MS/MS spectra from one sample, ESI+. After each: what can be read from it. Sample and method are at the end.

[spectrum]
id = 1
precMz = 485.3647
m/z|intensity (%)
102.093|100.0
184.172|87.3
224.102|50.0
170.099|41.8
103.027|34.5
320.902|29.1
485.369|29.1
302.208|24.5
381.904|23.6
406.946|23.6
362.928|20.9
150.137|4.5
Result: Tentative composition C26H49N2O6+. A better scan would help confirm this. Some main peaks are unassigned, so the spectrum may be mixed. It comes off at 2.9 min.

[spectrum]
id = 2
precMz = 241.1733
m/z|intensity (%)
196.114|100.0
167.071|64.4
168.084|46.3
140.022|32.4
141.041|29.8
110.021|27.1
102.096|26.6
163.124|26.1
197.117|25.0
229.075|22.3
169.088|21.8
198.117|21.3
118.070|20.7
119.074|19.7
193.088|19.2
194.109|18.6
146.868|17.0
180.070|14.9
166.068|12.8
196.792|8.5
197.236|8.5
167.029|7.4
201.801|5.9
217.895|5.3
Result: Tentatively pheniramine, CN(C)CCC(c1ccccc1)c1ccccn1 or a related isomer (C16H20N2, [M+H]+). Some main peaks are unassigned, so the spectrum may be mixed. It comes off at 2.9 min.

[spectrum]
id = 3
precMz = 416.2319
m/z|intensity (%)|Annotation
159.066|100.0|C7H11O4+
216.123|84.2|C10H18NO4+
102.093|25.8|C5H12NO+
99.048|23.3|
217.134|20.5|
224.100|17.2|
107.970|16.3|
145.056|15.8|
160.068|15.8|
159.118|15.0|C12H15+
115.036|14.7|
242.136|14.4|C12H20NO4+
96.090|13.9|
219.093|13.9|
156.893|13.3|
81.987|12.7|
416.227|12.5|C20H34NO8+ precursor
363.274|11.9|
202.108|11.6|C9H16NO4+
180.878|11.1|
106.121|10.5|
160.976|10.5|
325.188|10.5|
203.059|10.0|
332.206|10.0|C16H30NO6+ loss of C4H4O2
97.113|9.7|
109.856|9.7|
243.058|9.7|
Result: Ion C20H34NO8+, likely [M+H]+ of C20H33NO8; structure open. A better scan would help confirm this. Confidence 0.86. It comes off at 3.1 min.
Structure candidates for C20H33NO8 [M+H]+, most likely first: COC(=O)CCC(=O)OCCN1C(C)(C)CC(OC(=O)CCC(=O)O)CC1(C)C (in silico), p=0.14; none of these, p=0.86

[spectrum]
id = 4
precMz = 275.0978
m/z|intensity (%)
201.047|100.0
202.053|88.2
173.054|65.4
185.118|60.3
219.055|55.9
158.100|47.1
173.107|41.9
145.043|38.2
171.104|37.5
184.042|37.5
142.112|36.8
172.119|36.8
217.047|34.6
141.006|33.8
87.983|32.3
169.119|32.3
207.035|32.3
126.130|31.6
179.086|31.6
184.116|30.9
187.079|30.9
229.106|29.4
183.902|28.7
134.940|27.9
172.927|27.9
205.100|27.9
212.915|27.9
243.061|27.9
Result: Tentative composition C14H16N2O2P+. A better scan would help confirm this. Some main peaks are unassigned, so the spectrum may be mixed. It comes off at 3.3 min.

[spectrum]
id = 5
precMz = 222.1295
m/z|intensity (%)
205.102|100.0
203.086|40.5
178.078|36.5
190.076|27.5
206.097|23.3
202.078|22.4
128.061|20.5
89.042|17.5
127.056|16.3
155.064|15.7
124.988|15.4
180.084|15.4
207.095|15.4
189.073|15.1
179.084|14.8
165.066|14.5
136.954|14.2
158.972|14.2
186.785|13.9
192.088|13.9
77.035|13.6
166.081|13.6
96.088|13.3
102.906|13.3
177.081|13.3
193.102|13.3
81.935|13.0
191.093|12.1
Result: Tentatively Dizocilpine, CC12NC(Cc3ccccc31)c1ccccc12 (C16H15N, [M+H]+). Some main peaks are unassigned, so the spectrum may be mixed. It comes off at 3.4 min.

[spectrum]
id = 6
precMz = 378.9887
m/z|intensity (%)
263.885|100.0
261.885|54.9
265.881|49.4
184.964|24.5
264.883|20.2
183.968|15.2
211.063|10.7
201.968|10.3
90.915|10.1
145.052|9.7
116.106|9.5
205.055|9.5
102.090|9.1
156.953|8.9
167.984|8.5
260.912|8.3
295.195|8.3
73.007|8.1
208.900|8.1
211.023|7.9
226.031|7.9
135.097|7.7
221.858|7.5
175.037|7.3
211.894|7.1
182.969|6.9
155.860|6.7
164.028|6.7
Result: Reads as inorganic or metal-containing ion. A better scan would help confirm this. Confidence 0.76. It comes off at 3.4 min.

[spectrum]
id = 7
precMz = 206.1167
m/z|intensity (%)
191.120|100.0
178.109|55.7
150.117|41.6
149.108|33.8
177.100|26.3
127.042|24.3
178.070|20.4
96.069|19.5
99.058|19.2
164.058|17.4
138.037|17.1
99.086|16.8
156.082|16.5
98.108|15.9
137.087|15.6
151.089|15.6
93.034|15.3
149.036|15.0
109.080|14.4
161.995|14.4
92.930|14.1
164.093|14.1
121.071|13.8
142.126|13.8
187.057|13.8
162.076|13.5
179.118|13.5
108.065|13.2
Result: Tentative composition C12H16NO2+. May be an in-source fragment. Some main peaks are unassigned, so the spectrum may be mixed. It comes off at 3.5 min.

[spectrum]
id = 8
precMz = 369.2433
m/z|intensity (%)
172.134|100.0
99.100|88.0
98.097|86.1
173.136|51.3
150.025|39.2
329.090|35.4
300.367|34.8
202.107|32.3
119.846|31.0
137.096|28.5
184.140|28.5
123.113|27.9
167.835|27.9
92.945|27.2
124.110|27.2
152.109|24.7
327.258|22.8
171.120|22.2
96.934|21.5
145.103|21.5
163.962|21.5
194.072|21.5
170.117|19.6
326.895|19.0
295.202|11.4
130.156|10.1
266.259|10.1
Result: Tentatively Perindopril, CCCC(NC(C)C(=O)N1C(C(=O)O)CC2CCCCC21)C(=O)OCC or a related isomer (C19H32N2O5, [M+H]+). Some main peaks are unassigned, so the spectrum may be mixed. It comes off at 3.8 min.

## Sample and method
Instrument: maXis
Study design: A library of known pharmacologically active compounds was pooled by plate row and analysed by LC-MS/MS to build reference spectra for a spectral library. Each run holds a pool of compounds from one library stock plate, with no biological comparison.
Sample metadata: extract: methanol; run type: standard; dose: 10 µM
Project: NIH Pharmacologically Active Library
Accession: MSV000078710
